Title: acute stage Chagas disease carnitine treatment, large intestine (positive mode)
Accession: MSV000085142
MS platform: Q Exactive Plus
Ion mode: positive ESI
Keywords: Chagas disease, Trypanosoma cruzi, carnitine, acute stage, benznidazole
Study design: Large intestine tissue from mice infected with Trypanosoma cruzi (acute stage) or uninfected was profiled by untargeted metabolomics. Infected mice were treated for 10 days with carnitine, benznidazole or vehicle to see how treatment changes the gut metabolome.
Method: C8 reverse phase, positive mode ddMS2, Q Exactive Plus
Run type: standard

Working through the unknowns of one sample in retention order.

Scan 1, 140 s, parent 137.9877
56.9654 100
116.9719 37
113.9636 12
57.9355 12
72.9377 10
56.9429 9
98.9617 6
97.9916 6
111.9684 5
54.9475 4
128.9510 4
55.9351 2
Reads as inorganic or metal-containing ion. A better scan would help confirm this.

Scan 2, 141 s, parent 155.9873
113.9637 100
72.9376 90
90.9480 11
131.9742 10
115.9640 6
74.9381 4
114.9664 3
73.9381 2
Reads as inorganic or metal-containing ion.

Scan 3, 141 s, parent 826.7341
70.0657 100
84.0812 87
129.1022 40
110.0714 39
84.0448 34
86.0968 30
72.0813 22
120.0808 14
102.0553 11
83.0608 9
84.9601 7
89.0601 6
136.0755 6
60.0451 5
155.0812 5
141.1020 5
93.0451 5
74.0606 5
By mass alone: 120.0808 C8H10N+, 110.0714 C5H8N3+, 102.0553 C4H8NO2+, 93.0451 C5H5N2+, 89.0601 C4H9O2+, 86.0968 C5H12N+, 84.0812 C5H10N+, 84.0448 C4H6NO+, 83.0608 C4H7N2+, 72.0813 C4H10N+, 70.0657 C4H8N+, 60.0451 C2H6NO+. Often a marker: 110.0714 (histidine immonium), 86.0968 (leucine or isoleucine immonium), 84.0812 (lysine or pipecolate immonium); isomers are possible.

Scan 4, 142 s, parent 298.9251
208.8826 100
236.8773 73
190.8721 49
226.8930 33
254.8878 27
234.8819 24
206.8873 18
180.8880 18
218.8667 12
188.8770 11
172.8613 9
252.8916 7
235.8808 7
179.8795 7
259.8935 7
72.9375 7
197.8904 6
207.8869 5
Best ion formula, uncertain: C7H9BrClN2O2S+.
Fragment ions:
188.8770: C2H3BrClOS+
206.8873: C2H5BrClO2S+
208.8826: C5H3BrClS+
226.8930: C5H5BrClOS+
236.8773: C6H3BrClOS+
254.8878: C6H5BrClO2S+

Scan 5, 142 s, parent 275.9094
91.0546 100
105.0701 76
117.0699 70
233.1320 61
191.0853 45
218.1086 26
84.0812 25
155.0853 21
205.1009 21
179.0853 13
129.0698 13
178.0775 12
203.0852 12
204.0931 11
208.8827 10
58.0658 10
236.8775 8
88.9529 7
By mass alone: 58.0658 C3H8N+.

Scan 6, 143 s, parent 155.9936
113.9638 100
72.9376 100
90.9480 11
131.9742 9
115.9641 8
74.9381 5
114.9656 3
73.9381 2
Reads as inorganic or metal-containing ion.

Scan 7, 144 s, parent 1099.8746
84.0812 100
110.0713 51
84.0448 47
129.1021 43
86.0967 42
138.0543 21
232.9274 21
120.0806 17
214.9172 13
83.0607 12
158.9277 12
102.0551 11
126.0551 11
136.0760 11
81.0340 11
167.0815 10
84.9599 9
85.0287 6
By mass alone: 136.0760 C8H10NO+, 126.0551 C6H8NO2+, 120.0806 C8H10N+, 110.0713 C5H8N3+, 102.0551 C4H8NO2+, 86.0967 C5H12N+, 85.0287 C4H5O2+, 84.0812 C5H10N+, 84.0448 C4H6NO+, 83.0607 C4H7N2+, 81.0340 C5H5O+. Often a marker: 120.0806 (phenylalanine immonium), 110.0713 (histidine immonium), 86.0967 (leucine or isoleucine immonium); isomers are possible.

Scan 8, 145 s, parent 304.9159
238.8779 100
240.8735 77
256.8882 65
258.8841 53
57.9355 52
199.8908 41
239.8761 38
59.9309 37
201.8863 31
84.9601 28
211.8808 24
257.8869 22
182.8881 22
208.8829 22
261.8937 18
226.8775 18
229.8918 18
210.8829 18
Reads as inorganic or metal-containing ion.

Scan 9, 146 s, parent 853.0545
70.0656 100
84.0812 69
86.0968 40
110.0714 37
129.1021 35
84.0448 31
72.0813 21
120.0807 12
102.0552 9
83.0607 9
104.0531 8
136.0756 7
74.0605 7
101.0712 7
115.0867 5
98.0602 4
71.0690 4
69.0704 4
By mass alone: 120.0807 C8H10N+, 115.0867 C5H11N2O+, 110.0714 C5H8N3+, 102.0552 C4H8NO2+, 101.0712 C4H9N2O+, 86.0968 C5H12N+, 84.0812 C5H10N+, 84.0448 C4H6NO+, 83.0607 C4H7N2+, 74.0605 C3H8NO+, 72.0813 C4H10N+, 70.0656 C4H8N+. Often a marker: 110.0714 (histidine immonium), 86.0968 (leucine or isoleucine immonium), 84.0812 (lysine or pipecolate immonium); isomers are possible.

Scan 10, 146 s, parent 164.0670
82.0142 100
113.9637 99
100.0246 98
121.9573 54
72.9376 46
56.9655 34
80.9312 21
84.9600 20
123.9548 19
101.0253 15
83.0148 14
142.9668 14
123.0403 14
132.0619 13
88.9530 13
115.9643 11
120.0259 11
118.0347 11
No confident match or formula.

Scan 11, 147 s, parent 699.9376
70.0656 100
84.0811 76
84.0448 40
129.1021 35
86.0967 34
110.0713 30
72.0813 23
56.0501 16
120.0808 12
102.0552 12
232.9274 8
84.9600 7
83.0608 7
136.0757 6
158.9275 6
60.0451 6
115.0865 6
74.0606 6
By mass alone: 136.0757 C8H10NO+, 120.0808 C8H10N+, 115.0865 C5H11N2O+, 110.0713 C5H8N3+, 102.0552 C4H8NO2+, 86.0967 C5H12N+, 84.0811 C5H10N+, 84.0448 C4H6NO+, 83.0608 C4H7N2+, 74.0606 C3H8NO+, 72.0813 C4H10N+, 70.0656 C4H8N+, 60.0451 C2H6NO+, 56.0501 C3H6N+. Often a marker: 110.0713 (histidine immonium), 86.0967 (leucine or isoleucine immonium), 84.0811 (lysine or pipecolate immonium); isomers are possible.

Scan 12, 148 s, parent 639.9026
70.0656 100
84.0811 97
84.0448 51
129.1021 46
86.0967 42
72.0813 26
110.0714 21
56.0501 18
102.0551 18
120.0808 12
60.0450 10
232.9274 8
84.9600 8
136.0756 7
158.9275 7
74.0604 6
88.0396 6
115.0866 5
By mass alone: 120.0808 C8H10N+, 115.0866 C5H11N2O+, 110.0714 C5H8N3+, 102.0551 C4H8NO2+, 88.0396 C3H6NO2+, 86.0967 C5H12N+, 84.0811 C5H10N+, 84.0448 C4H6NO+, 74.0604 C3H8NO+, 72.0813 C4H10N+, 70.0656 C4H8N+, 60.0450 C2H6NO+, 56.0501 C3H6N+. Often a marker: 110.0714 (histidine immonium), 86.0967 (leucine or isoleucine immonium), 84.0811 (lysine or pipecolate immonium); isomers are possible.

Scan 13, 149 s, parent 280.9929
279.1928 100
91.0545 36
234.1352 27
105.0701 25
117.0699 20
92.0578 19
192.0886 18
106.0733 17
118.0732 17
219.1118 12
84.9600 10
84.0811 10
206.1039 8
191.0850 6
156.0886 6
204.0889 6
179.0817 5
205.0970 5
Unassigned.

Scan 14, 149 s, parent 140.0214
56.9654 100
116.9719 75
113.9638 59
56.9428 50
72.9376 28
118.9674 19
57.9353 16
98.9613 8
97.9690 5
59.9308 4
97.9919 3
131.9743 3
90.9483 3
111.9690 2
Reads as inorganic or metal-containing ion.

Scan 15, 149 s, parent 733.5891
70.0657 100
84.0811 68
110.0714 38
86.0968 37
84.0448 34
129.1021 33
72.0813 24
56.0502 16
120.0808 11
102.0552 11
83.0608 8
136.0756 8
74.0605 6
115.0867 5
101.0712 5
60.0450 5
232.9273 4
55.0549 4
By mass alone: 120.0808 C8H10N+, 115.0867 C5H11N2O+, 110.0714 C5H8N3+, 102.0552 C4H8NO2+, 101.0712 C4H9N2O+, 86.0968 C5H12N+, 84.0811 C5H10N+, 84.0448 C4H6NO+, 83.0608 C4H7N2+, 74.0605 C3H8NO+, 72.0813 C4H10N+, 70.0657 C4H8N+, 56.0502 C3H6N+. Often a marker: 110.0714 (histidine immonium), 86.0968 (leucine or isoleucine immonium), 84.0811 (lysine or pipecolate immonium); isomers are possible.

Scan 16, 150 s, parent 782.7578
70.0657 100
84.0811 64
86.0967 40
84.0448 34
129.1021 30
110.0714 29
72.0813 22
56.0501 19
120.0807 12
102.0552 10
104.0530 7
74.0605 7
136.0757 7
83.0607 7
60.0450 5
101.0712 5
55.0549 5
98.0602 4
By mass alone: 120.0807 C8H10N+, 110.0714 C5H8N3+, 102.0552 C4H8NO2+, 101.0712 C4H9N2O+, 86.0967 C5H12N+, 84.0811 C5H10N+, 84.0448 C4H6NO+, 83.0607 C4H7N2+, 74.0605 C3H8NO+, 72.0813 C4H10N+, 70.0657 C4H8N+, 60.0450 C2H6NO+, 56.0501 C3H6N+. Often a marker: 110.0714 (histidine immonium), 86.0967 (leucine or isoleucine immonium), 84.0811 (lysine or pipecolate immonium); isomers are possible.

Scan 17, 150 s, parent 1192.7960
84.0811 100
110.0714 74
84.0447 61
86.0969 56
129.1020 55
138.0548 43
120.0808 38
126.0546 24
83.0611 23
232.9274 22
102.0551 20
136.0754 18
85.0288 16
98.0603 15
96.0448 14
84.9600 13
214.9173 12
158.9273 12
By mass alone: 120.0808 C8H10N+, 110.0714 C5H8N3+, 102.0551 C4H8NO2+, 98.0603 C5H8NO+, 96.0448 C5H6NO+, 86.0969 C5H12N+, 85.0288 C4H5O2+, 84.0811 C5H10N+, 84.0447 C4H6NO+, 83.0611 C4H7N2+. Often a marker: 120.0808 (phenylalanine immonium), 110.0714 (histidine immonium), 86.0969 (leucine or isoleucine immonium); isomers are possible.

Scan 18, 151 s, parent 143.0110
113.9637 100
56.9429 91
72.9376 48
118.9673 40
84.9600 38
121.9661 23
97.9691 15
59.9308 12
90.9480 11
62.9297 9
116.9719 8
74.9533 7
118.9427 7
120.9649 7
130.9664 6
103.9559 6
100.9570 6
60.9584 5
Reads as inorganic or metal-containing ion.

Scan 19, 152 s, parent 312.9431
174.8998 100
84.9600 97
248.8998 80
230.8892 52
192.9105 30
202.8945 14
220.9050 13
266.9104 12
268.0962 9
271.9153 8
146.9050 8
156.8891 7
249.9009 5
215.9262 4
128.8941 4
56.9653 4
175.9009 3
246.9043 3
Reads as inorganic or metal-containing ion.

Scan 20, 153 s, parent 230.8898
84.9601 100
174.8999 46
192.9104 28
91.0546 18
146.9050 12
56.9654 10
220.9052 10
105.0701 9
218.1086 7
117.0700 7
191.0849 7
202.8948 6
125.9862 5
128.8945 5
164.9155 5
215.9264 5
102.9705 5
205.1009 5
Reads as inorganic or metal-containing ion.

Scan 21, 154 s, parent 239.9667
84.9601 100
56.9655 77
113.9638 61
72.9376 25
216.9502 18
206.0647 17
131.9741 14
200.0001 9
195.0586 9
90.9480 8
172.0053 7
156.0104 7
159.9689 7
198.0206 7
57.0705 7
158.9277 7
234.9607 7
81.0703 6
No confident match or formula.

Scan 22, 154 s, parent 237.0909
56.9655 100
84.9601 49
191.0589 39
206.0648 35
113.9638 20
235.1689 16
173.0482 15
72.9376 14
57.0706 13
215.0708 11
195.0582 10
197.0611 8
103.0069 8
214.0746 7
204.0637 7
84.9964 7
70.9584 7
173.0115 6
By mass alone: 57.0706 C4H9+.

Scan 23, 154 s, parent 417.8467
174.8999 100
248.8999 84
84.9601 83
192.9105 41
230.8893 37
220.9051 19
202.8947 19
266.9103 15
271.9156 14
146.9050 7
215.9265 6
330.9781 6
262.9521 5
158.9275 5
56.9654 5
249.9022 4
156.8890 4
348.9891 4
Reads as inorganic or metal-containing ion.

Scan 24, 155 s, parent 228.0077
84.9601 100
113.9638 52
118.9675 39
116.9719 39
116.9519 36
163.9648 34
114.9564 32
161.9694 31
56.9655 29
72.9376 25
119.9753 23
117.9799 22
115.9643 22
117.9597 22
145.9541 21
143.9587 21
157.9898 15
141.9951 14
Reads as inorganic or metal-containing ion.

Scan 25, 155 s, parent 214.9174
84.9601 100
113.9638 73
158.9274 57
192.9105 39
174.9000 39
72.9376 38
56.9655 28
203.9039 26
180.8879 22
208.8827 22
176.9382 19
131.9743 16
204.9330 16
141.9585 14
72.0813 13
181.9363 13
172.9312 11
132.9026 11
Reads as inorganic or metal-containing ion.
